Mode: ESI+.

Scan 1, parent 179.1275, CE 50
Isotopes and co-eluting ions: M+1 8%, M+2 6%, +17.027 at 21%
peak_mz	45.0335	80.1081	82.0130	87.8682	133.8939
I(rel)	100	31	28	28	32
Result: Ion formula C8H19O4+; adduct and structure open. Much of the strong signal is not assigned to this ion. Observed at 56 s.

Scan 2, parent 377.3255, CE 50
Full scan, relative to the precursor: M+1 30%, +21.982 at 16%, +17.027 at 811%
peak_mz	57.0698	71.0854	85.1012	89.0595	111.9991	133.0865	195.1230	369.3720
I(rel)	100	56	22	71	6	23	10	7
assignment	C4H9+	C5H11+	C6H13+	-	-	-	C8H19O5+	-
Result: [M+H]+ of C21H44O5; a weak lead is 2-[2-[2-(2-tridecoxyethoxy)ethoxy]ethoxy]ethanol, CCCCCCCCCCCCCOCCOCCOCCOCCO or something close to it. Likely class: Organooxygen compounds. Observed at 47 s.
Ranked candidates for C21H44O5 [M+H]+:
  2-[2-[2-(2-tridecoxyethoxy)ethoxy]ethoxy]ethanol, CCCCCCCCCCCCCOCCOCCOCCOCCO: 57%
  something else: 43%

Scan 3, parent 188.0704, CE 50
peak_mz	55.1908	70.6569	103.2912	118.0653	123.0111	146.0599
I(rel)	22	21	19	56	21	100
assignment	-	-	-	C8H8N+ (C3H2O2 lost)	-	C9H8NO+ (C2H2O lost)
Result: Ion formula C11H10NO2+; adduct and structure open. The spectrum may be mixed. Observed at 207 s.

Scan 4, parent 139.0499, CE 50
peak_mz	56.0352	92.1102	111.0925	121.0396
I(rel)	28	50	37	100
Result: Ion C6H7N2O2+, likely [M+H]+ of C6H6N2O2; structure open. The spectrum may be mixed. Observed at 13 s.

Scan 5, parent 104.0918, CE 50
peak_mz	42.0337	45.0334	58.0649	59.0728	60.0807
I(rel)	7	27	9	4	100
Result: Unknown. The spectrum may be mixed. Observed at 226 s.

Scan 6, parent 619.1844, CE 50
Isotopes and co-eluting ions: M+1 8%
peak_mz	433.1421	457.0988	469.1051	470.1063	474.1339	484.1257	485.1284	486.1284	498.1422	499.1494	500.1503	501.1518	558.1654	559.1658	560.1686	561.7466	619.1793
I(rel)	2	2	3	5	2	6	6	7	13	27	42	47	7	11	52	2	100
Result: Candidate ion formulas, none certain: C34H30F3N2O4S+ (score 0.27, explains 97%). Observed at 91 s.

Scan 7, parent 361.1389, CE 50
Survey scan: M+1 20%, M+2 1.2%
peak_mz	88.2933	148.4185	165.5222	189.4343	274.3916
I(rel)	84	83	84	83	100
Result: Ion formula C18H21N2O6+; adduct and structure open. This scan alone may not settle the call. Much of the strong signal is not assigned to this ion. Observed at 96 s.

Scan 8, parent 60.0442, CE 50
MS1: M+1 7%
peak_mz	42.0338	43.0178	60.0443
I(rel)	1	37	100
assignment	-	C2H3O+ (NH3 lost)	precursor
Result: Ion formula C2H6NO+; adduct and structure open. Likely class: Carboximidic acids and derivatives. Observed at 88 s.

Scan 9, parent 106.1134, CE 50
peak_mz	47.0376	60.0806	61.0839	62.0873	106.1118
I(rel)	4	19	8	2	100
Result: Tentative composition C5H14NO+. The selected precursor is its M+2 isotope peak. Observed at 227 s.

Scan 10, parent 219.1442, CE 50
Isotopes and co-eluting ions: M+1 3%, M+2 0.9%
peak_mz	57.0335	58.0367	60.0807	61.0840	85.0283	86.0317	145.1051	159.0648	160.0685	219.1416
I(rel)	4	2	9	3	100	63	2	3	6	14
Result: Unassigned. Observed at 197 s.

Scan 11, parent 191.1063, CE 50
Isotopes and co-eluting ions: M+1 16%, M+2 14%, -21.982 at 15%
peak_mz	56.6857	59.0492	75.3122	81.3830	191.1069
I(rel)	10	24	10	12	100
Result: Ion formula C12H15O2+; adduct and structure open. This scan alone may not settle the call. Observed at 52 s.

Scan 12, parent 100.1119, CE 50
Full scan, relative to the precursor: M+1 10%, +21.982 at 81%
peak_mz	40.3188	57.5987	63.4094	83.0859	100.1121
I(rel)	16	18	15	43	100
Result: Ion formula C6H14N+; adduct and structure open. This scan alone may not settle the call. Observed at 192 s.

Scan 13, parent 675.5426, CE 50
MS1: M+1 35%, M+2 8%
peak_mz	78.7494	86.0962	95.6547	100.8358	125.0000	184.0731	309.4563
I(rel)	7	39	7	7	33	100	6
assignment	-	C5H12N+	-	-	C2H6O4P+	C5H15NO4P+	-
Result: Ion formula C37H76N2O6P+; adduct and structure open. Observed at 65 s.

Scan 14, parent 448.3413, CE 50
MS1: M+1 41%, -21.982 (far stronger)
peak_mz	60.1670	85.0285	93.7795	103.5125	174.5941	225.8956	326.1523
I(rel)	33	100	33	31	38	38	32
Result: Tentative composition C27H46NO4+. Much of the strong signal is not assigned to this ion. Observed at 56 s.

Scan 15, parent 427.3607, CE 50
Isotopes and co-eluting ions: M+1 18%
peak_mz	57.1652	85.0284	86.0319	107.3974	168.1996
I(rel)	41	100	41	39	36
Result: Ion formula C25H48NO4+; adduct and structure open. The selected precursor is its M+1 isotope peak. Observed at 63 s.

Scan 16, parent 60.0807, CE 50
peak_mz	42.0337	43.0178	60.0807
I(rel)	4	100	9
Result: Tentative composition C3H10N+. Possibly formed in the source. The spectrum may be mixed. Observed at 226 s.

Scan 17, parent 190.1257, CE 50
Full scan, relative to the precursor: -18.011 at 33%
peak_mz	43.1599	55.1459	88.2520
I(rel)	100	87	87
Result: Tentative composition C9H20NOS+. This scan alone may not settle the call. Much of the strong signal is not assigned to this ion. Observed at 11 s.

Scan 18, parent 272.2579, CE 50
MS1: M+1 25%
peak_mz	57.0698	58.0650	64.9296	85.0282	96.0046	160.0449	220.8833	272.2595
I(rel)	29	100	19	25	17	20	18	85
assignment	C4H9+	C3H8N+	-	C4H5O2+	-	-	-	precursor
Result: Ion C16H34NO2+, likely [M+H]+ of C16H33NO2; structure open. Observed at 57 s.
Ranked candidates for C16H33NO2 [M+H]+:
  2-(Dodecyldimethylammonio)acetate, CCCCCCCCCCCC[N+](C)(C)CC(=O)[O-]: 18%
  something else: 82%

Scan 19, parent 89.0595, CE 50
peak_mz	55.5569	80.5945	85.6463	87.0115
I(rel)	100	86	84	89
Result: Ion formula C4H9O2+; adduct and structure open. This scan alone may not settle the call. Much of the strong signal is not assigned to this ion. Observed at 90 s.

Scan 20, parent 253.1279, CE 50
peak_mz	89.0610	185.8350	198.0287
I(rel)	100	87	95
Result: Ion formula C10H21O7+; adduct and structure open. This scan alone may not settle the call. The spectrum may be mixed. Observed at 135 s.

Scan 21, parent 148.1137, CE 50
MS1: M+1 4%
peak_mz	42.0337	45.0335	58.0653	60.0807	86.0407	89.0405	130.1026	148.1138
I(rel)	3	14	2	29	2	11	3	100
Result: Mass differences fit H2O to 130.1026, C3H9N to 89.0405. Observed at 226 s.

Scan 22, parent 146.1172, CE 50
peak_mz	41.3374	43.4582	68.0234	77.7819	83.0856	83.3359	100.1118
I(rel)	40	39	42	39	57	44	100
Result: Ion formula C7H16NO2+; adduct and structure open. Much of the strong signal is not assigned to this ion. Observed at 233 s.

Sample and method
Acquired on: Thermo Orbitrap Exploris 240
Sample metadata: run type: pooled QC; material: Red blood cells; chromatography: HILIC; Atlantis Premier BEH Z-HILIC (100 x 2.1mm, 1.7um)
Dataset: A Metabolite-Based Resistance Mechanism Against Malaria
